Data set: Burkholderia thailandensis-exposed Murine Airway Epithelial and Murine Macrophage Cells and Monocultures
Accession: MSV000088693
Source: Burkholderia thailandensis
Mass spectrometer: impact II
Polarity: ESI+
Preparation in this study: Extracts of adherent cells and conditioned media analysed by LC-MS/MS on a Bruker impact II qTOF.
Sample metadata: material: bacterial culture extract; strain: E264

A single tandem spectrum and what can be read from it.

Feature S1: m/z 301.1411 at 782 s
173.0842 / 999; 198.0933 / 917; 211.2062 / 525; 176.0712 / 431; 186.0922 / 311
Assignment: Tentative composition C16H22NaO4+. This ion alone may not settle the call.
